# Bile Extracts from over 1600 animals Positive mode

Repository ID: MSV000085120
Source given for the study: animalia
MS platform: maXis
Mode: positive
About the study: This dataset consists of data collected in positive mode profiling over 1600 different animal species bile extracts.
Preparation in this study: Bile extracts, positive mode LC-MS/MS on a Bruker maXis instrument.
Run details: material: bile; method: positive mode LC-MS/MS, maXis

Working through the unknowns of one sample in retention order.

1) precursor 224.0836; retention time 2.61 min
125.017=1.00 = C7H6Cl+ (C5H9NO lost)
127.010=0.30
128.066=0.10
144.101=0.09
151.031=0.12 = C9H8Cl+ (C3H7NO lost)
154.082=0.12
163.034=0.12
165.021=0.11
179.069=0.25
207.056=0.12
Interpretation: Tentative composition C12H15ClNO+. Class: Benzene and substituted derivatives. Estimated probability 0.87.

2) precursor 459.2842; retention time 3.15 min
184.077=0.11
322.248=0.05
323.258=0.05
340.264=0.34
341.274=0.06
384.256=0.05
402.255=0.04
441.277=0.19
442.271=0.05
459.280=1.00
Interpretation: Losses from the precursor: H2O to 441.277, C2H5NO2 to 384.256.

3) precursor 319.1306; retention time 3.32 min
213.103=0.29 = C13H13N2O+
221.108=0.30 = C15H13N2+ (CH6O5 lost)
226.075=0.22
227.114=0.14
240.091=0.19
241.099=1.00 = C14H13N2O2+ (C2H6O3 lost)
242.099=0.15
255.109=0.25
256.099=0.42 = C15H14NO3+ (CH5NO2 lost)
283.110=0.28 = C16H15N2O3+ (2 H2O lost)
Interpretation: Likely formula C16H18N2O5 ([M+H]+, ion C16H19N2O5+). Estimated probability 0.90.
Ranked candidates for C16H18N2O5 [M+H]+: C=CC1=C(C)C(O)(C=C2NC(=O)C(CCC(=O)O)=C2C)NC1=O, p=9%; C=CC1=C(C)C(=O)NC1(O)C=C1NC(=O)C(CCC(=O)O)=C1C, p=8%; C=CC1=C(C)C(=O)NC1=CC1(O)NC(=O)C(CCC(=O)O)=C1C, p=5%; something else, p=78%

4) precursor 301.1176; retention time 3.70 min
198.080=0.24
212.095=0.28
213.104=0.74 = C13H13N2O+ (C3H4O3 lost)
225.069=0.18
226.073=0.63
227.076=0.19
240.088=0.34
241.100=1.00 = C14H13N2O2+ (C2H4O2 lost)
255.107=0.19
283.109=0.20 = C16H15N2O3+ (H2O lost)
Interpretation: Likely formula C16H16N2O4 ([M+H]+, ion C16H17N2O4+). Estimated probability 0.74.

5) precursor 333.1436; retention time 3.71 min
212.096=0.09
213.105=0.23
226.073=0.29 = C10H12NO5+
227.117=0.12
229.098=0.11 = C13H13N2O2+
240.088=0.13 = C11H14NO5+ (C6H7N lost)
241.097=1.00 = C14H13N2O2+ (C3H8O3 lost)
242.099=0.15
255.113=0.20 = C15H15N2O2+ (C2H6O3 lost)
283.105=0.35
Interpretation: Tentative composition C17H21N2O5+. Another ion of the same compound would help confirm this. Estimated probability 0.52.

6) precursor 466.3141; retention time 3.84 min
159.117=0.37 = C12H15+
199.151=0.32
209.134=0.57 = C16H17+
211.150=0.41 = C16H19+
213.163=0.36 = C16H21+
227.143=0.59 = C16H19O+
319.239=0.74
337.250=1.00
338.257=0.35 = C16H36NO6+
412.284=0.80
Interpretation: Composition C26H44NO6+; not identified further. Class: Steroids and steroid derivatives. This scan alone may not settle the call. Estimated probability 0.98.

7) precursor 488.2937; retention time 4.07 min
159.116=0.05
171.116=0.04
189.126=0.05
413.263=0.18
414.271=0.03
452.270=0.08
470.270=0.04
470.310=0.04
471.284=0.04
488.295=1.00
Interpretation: Tentative composition C26H43NNaO6+. This scan alone may not settle the call.

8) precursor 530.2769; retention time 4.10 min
135.122=0.59
145.103=0.53
147.118=0.48 = C11H15+
161.134=0.50 = C12H17+
199.149=0.45 = C15H19+
201.167=0.63 = C12H25S+
213.166=0.65 = C16H21+
321.256=1.00
339.264=0.65
414.294=0.49
Interpretation: Tentative composition C26H44NO8S+. This scan alone may not settle the call. Estimated probability 0.82.

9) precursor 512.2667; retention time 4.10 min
145.102=0.48 = C11H13+
158.080=0.46 = C7H12NO3+
159.119=1.00 = C12H15+
161.135=0.60
173.136=0.46 = C10H21S+
199.148=0.76 = C15H19+
211.149=0.43 = C16H19+
213.161=0.46
319.242=0.57 = C24H31+
337.248=0.62
Interpretation: Tentative composition C26H42NO7S+. This scan alone may not settle the call. Estimated probability 0.81.

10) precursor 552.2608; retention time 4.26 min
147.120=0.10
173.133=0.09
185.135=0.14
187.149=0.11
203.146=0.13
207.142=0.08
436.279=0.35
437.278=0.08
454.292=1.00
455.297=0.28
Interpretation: Tentative composition C26H43NNaO8S+. Another ion of the same compound would help confirm this.

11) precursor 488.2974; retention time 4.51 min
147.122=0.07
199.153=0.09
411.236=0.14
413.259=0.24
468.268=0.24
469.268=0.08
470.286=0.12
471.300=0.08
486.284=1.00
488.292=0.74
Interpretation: No confident match or formula.

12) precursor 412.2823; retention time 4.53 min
158.082=0.54 = C7H12NO3+
161.135=0.60
199.149=0.90 = C15H19+
209.132=0.68 = C16H17+
213.164=0.57 = C16H21+
227.145=0.51 = C16H19O+
227.180=0.40 = C17H23+
319.240=0.76
337.249=1.00
412.282=0.54 = C26H38NO3+ precursor
Interpretation: Composition C26H38NO3+; not identified further. Class: Steroids and steroid derivatives. May be an in-source fragment. Estimated probability 0.93.

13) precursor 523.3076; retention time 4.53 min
159.118=0.33 = C12H15+
161.135=0.37 = C9H21S+
175.145=0.36
189.166=0.31 = C14H21+
199.150=0.32 = C15H19+
201.164=0.28 = C15H21+
217.159=0.27 = C15H21O+
319.246=0.27 = C21H35S+
337.250=0.71
412.281=1.00
Interpretation: Tentative composition C29H47O6S+. Another ion of the same compound would help confirm this. Estimated probability 0.71.

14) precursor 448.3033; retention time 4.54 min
199.149=0.38 = C15H19+
209.133=0.46 = C16H17+
211.148=0.33 = C16H19+
213.164=0.43 = C16H21+
227.144=0.56 = C16H19O+
227.180=0.27 = C17H23+
319.242=0.50 = C24H31+
337.249=1.00
338.258=0.27
412.282=0.86
Interpretation: Composition C26H42NO5+; not identified further. Class: Steroids and steroid derivatives. Estimated probability 1.00.

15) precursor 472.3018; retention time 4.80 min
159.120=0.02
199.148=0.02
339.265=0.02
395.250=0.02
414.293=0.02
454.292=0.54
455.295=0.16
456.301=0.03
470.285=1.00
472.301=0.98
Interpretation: Composition C26H43NNaO5+; not identified further.
